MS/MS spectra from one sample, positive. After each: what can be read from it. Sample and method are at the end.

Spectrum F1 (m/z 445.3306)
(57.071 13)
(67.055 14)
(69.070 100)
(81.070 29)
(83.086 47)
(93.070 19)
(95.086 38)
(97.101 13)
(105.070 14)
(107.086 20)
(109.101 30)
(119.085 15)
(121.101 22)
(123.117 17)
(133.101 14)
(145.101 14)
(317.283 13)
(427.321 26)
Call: Fragments with one fitting formula: 145.101 C11H13+, 133.101 C10H13+, 123.117 C9H15+, 119.085 C9H11+, 109.101 C8H13+, 107.086 C8H11+, 105.070 C8H9+, 97.101 C7H13+, 95.086 C7H11+, 93.070 C7H9+. It comes off at 59.3 min.

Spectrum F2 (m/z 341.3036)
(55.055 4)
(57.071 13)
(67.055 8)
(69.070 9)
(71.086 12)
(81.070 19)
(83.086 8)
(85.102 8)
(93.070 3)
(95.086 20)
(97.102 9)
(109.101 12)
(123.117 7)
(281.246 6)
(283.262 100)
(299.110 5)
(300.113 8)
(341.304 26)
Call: Fragments with one fitting formula: 123.117 C9H15+, 109.101 C8H13+, 97.102 C7H13+, 95.086 C7H11+. It comes off at 59.2 min.

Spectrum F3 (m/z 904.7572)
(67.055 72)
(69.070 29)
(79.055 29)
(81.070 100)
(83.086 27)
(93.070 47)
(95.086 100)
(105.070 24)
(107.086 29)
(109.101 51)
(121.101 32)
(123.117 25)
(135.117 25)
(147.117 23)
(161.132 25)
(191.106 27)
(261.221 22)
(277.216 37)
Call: Fragments with one fitting formula: 161.132 C12H17+, 147.117 C11H15+, 135.117 C10H15+, 123.117 C9H15+, 109.101 C8H13+, 107.086 C8H11+, 105.070 C8H9+, 95.086 C7H11+, 93.070 C7H9+. It comes off at 59.3 min.

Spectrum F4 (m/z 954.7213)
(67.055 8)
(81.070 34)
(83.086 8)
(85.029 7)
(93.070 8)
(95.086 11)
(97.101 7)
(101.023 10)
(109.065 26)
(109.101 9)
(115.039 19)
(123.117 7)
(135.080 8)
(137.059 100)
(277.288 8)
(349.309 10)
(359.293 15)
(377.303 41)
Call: Fragments with one fitting formula: 135.080 C9H11O+, 123.117 C9H15+, 115.039 C5H7O3+, 109.101 C8H13+, 109.065 C7H9O+, 101.023 C4H5O3+, 97.101 C7H13+, 95.086 C7H11+, 93.070 C7H9+. It comes off at 59.1 min.

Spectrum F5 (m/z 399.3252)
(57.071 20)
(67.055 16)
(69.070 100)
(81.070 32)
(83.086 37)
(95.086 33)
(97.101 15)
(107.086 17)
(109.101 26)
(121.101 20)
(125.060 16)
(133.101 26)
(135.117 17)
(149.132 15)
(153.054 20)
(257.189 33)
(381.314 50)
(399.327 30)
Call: Fragments with one fitting formula: 153.054 C8H9O3+, 149.132 C11H17+, 135.117 C10H15+, 133.101 C10H13+, 125.060 C7H9O2+, 109.101 C8H13+, 107.086 C8H11+, 97.101 C7H13+, 95.086 C7H11+. It comes off at 59.0 min.

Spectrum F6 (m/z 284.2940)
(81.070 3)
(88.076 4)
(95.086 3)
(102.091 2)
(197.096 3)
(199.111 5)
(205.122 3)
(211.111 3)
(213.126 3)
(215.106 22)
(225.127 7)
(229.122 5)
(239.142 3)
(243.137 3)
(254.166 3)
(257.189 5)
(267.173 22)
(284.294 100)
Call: Fragments with one fitting formula: 102.091 C5H12NO+, 88.076 C4H10NO+. It comes off at 59.1 min.

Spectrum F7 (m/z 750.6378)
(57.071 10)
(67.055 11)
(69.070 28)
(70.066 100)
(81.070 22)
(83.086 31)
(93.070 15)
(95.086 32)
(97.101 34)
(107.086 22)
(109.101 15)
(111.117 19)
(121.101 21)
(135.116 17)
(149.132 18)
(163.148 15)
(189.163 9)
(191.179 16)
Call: Fragments with one fitting formula: 163.148 C12H19+, 149.132 C11H17+, 135.116 C10H15+, 111.117 C8H15+, 109.101 C8H13+, 107.086 C8H11+, 97.101 C7H13+, 95.086 C7H11+, 93.070 C7H9+. It comes off at 59.0 min.

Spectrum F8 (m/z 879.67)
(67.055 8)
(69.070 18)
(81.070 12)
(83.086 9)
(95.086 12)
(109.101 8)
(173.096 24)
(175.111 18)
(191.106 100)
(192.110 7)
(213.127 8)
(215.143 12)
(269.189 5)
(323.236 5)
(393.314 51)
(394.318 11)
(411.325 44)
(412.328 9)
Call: Fragments with one fitting formula: 109.101 C8H13+, 95.086 C7H11+. It comes off at 59.1 min.

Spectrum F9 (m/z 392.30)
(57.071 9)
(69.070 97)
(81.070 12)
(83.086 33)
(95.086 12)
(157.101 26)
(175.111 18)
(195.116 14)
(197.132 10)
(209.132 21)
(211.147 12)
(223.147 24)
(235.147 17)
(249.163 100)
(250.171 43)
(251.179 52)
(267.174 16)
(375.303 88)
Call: Fragments with one fitting formula: 157.101 C12H13+, 95.086 C7H11+. It comes off at 59.3 min.

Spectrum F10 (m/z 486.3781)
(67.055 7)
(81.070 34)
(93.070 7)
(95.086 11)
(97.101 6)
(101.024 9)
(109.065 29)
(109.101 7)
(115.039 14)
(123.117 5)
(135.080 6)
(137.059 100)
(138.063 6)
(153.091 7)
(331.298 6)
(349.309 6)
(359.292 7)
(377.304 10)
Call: Fragments with one fitting formula: 135.080 C9H11O+, 123.117 C9H15+, 115.039 C5H7O3+, 109.101 C8H13+, 109.065 C7H9O+, 101.024 C4H5O3+, 97.101 C7H13+, 95.086 C7H11+, 93.070 C7H9+. It comes off at 59.3 min.

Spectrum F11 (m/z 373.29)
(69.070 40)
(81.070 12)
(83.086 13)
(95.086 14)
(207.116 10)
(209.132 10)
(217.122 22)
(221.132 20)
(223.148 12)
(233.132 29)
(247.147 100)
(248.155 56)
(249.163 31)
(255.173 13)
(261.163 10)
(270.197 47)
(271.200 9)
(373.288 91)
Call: Fragments with one fitting formula: 95.086 C7H11+. It comes off at 59.3 min.

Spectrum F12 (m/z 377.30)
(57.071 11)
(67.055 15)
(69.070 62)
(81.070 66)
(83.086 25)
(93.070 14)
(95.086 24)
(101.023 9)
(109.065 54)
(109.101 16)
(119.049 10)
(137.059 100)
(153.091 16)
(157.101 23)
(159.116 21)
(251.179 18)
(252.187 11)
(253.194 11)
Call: Fragments with one fitting formula: 159.116 C12H15+, 157.101 C12H13+, 109.101 C8H13+, 109.065 C7H9O+, 101.023 C4H5O3+, 95.086 C7H11+, 93.070 C7H9+. It comes off at 59.0 min.

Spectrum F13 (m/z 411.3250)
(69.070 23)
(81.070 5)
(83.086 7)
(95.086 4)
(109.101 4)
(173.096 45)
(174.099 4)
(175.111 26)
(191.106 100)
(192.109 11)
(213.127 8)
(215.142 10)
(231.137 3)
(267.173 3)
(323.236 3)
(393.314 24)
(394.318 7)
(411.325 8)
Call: Unknown. It comes off at 59.2 min.

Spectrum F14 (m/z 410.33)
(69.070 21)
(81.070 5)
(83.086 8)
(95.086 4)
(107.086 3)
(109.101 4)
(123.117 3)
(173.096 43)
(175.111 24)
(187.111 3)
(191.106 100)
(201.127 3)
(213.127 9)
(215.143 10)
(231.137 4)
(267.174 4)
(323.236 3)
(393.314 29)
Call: No annotation. It comes off at 59.2 min.

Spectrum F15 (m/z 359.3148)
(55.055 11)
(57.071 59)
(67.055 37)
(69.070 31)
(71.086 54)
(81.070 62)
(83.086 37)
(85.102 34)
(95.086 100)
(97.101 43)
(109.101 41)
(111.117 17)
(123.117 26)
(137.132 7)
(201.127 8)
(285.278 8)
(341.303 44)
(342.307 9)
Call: Fragments with one fitting formula: 137.132 C10H17+, 123.117 C9H15+, 111.117 C8H15+, 109.101 C8H13+, 97.101 C7H13+, 95.086 C7H11+. It comes off at 59.2 min.

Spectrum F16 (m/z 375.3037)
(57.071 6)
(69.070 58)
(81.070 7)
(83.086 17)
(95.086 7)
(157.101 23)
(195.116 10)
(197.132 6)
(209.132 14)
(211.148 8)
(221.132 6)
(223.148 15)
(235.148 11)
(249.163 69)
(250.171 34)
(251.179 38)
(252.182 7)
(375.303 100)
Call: Fragments with one fitting formula: 157.101 C12H13+, 95.086 C7H11+. It comes off at 59.3 min.

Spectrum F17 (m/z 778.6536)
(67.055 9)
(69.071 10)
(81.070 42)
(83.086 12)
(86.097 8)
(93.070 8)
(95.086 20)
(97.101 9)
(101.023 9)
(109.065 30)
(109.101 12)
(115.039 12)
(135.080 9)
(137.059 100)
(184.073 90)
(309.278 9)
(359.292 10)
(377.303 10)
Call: Fragments with one fitting formula: 137.059 C8H9O2+, 135.080 C9H11O+, 115.039 C5H7O3+, 109.101 C8H13+, 109.065 C7H9O+, 101.023 C4H5O3+, 97.101 C7H13+, 95.086 C7H11+, 93.070 C7H9+. It comes off at 59.1 min.

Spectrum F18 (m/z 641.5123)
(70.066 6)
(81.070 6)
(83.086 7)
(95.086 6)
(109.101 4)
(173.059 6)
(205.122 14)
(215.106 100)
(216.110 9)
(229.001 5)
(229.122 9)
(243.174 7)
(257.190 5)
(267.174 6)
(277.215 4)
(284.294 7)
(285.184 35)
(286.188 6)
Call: Fragments with one fitting formula: 95.086 C7H11+. It comes off at 59.1 min.

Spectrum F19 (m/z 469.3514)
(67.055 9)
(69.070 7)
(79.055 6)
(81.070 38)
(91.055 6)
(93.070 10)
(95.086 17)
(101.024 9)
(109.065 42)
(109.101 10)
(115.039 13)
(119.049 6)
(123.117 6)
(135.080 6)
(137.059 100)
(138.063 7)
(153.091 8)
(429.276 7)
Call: Fragments with one fitting formula: 153.091 C9H13O2+, 137.059 C8H9O2+, 135.080 C9H11O+, 123.117 C9H15+, 115.039 C5H7O3+, 109.101 C8H13+, 109.065 C7H9O+, 101.024 C4H5O3+, 95.086 C7H11+, 93.070 C7H9+, 91.055 C7H7+. It comes off at 59.3 min.

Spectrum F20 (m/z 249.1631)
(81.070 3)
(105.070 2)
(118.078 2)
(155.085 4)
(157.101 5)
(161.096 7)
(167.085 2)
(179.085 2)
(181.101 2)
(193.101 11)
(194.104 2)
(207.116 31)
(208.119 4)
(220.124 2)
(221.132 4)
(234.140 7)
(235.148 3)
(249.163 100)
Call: Fragments with one fitting formula: 157.101 C12H13+, 155.085 C12H11+, 105.070 C8H9+. It comes off at 59.3 min.

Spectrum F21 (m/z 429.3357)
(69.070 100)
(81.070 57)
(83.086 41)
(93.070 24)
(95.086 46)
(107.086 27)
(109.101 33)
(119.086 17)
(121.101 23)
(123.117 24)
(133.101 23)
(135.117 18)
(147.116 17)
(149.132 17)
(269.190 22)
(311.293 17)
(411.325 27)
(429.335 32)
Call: Fragments with one fitting formula: 149.132 C11H17+, 147.116 C11H15+, 135.117 C10H15+, 133.101 C10H13+, 123.117 C9H15+, 119.086 C9H11+, 109.101 C8H13+, 107.086 C8H11+, 95.086 C7H11+, 93.070 C7H9+. It comes off at 59.2 min.

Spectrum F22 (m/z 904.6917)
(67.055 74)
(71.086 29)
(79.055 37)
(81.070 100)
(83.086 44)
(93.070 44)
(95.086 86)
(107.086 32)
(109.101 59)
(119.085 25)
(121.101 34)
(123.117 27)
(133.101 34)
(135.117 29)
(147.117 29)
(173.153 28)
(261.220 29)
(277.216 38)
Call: Fragments with one fitting formula: 173.153 C10H21O2+, 147.117 C11H15+, 135.117 C10H15+, 133.101 C10H13+, 123.117 C9H15+, 119.085 C9H11+, 109.101 C8H13+, 107.086 C8H11+, 95.086 C7H11+, 93.070 C7H9+. It comes off at 59.2 min.

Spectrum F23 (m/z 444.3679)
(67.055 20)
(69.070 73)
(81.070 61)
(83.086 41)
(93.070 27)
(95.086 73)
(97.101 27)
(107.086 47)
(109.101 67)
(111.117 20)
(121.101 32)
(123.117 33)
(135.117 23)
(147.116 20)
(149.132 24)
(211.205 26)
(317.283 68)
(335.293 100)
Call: Fragments with one fitting formula: 149.132 C11H17+, 147.116 C11H15+, 135.117 C10H15+, 123.117 C9H15+, 111.117 C8H15+, 109.101 C8H13+, 107.086 C8H11+, 97.101 C7H13+, 95.086 C7H11+, 93.070 C7H9+. It comes off at 59.2 min.

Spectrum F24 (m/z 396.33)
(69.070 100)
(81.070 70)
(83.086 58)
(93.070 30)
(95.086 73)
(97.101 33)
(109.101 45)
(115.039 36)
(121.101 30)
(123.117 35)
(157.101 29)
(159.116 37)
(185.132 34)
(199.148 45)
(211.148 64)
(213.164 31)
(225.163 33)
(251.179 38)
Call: Fragments with one fitting formula: 159.116 C12H15+, 157.101 C12H13+, 123.117 C9H15+, 115.039 C5H7O3+, 109.101 C8H13+, 97.101 C7H13+, 95.086 C7H11+, 93.070 C7H9+. It comes off at 59.2 min.

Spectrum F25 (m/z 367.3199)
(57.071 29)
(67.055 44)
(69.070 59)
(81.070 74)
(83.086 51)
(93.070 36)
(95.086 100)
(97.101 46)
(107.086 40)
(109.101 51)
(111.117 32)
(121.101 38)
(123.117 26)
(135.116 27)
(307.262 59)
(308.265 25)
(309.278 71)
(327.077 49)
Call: Fragments with one fitting formula: 135.116 C10H15+, 123.117 C9H15+, 111.117 C8H15+, 109.101 C8H13+, 107.086 C8H11+, 97.101 C7H13+, 95.086 C7H11+, 93.070 C7H9+. It comes off at 59.3 min.

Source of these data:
Organism: Aspergillus wentii
Acquired on: Q Exactive
Study: FAC-MS A terreus
Keywords: FAC-MS
MassIVE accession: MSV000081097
